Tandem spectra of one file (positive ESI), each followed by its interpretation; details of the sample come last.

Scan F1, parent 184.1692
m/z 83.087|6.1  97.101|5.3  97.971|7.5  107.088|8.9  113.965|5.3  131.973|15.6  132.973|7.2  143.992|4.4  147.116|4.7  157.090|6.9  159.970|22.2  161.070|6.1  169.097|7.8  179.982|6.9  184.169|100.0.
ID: Tentative composition C11H22NO+. It comes off at 270 s.

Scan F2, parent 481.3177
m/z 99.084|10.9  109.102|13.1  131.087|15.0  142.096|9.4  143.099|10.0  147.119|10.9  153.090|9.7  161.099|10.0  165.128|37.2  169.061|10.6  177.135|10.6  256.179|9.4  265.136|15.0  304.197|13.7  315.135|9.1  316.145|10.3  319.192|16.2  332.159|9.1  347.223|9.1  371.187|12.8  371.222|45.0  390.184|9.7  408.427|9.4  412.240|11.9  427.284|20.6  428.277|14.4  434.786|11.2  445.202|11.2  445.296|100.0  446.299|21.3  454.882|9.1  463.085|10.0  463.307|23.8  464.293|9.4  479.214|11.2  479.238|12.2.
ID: Precursor loses H2O to 463.307. Low-mass fragments fit 169.061 C7H9N2O3+, 165.128 C11H17O+, 109.102 C8H13+. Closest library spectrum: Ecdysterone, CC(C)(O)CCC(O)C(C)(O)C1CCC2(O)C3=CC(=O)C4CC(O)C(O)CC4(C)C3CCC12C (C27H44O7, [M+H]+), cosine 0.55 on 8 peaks; too weak to name it. It comes off at 185 s.

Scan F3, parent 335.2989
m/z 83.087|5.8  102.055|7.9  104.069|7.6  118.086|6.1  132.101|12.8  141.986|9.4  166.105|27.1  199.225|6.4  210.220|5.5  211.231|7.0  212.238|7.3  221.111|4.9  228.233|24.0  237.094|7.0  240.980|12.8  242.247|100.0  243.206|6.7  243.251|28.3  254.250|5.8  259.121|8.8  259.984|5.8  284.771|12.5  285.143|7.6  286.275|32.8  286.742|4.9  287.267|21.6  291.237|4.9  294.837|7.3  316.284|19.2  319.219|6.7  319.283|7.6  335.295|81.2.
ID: Low-mass fragments fit 118.086 C5H12NO2+, 102.055 C4H8NO2+. It comes off at 302 s.

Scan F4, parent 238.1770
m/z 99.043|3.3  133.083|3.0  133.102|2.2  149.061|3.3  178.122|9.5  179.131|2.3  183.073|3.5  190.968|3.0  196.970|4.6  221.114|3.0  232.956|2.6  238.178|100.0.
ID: Tentative composition C12H25NNaO2+. This ion alone may not settle the call. It comes off at 274 s.

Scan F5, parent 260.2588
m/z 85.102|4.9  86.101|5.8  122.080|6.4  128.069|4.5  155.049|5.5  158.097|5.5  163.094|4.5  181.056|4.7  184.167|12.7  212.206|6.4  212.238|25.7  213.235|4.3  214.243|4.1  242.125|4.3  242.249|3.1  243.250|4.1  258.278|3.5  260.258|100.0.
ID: Tentative composition C15H34NO2+. It comes off at 311 s.

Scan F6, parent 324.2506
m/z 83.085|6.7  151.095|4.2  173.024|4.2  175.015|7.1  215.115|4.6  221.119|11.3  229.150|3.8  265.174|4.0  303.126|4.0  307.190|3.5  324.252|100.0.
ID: Composition C17H35NNaO3+; not identified further. This ion alone may not settle the call. It comes off at 362 s.

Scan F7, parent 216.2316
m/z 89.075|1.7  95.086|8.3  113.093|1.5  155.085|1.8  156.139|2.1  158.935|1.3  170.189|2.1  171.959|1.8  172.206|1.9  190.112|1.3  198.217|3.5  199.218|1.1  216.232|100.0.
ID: Low-mass fragments fit 172.206 C11H26N+. It comes off at 262 s.

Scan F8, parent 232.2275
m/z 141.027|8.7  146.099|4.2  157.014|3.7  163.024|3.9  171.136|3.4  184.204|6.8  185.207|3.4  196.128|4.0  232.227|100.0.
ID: Tentative composition C13H30NO2+. It comes off at 279 s.

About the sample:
Source: Homo sapiens
MS platform: maXis impact HD
Extract: 90% ethanol-water
Material: stool (fecal swab)
Method: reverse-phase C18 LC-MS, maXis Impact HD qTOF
Project: American Gut Phase 1 - Metabolomics
